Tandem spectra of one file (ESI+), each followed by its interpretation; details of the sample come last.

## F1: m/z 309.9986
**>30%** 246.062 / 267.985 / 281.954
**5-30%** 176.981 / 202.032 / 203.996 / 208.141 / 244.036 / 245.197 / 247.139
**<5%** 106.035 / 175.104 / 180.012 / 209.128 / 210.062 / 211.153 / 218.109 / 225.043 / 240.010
Likely inorganic or metal-containing ion. A better scan would help confirm this. Retention 2.2 min. Collision energy 35.

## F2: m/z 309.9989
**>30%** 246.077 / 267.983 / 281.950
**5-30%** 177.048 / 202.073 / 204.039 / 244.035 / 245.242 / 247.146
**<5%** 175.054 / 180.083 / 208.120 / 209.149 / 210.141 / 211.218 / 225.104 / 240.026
Likely inorganic or metal-containing ion. A better scan would help confirm this. Retention 2.3 min. Collision energy 35.

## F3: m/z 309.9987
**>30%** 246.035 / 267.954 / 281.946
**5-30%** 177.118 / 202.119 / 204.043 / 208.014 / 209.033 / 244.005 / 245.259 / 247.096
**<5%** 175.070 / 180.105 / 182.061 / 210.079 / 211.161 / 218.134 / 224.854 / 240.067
Likely inorganic or metal-containing ion. A better scan would help confirm this. Retention 2.3 min. Collision energy 35.

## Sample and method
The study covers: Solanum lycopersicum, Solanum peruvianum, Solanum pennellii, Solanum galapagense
Acquired on: LTQ-FT (Thermo Fisher Scientific)
Sample metadata: organism: Solanum pennellii; cultivar: LA0716; tissue: fruit
Dataset: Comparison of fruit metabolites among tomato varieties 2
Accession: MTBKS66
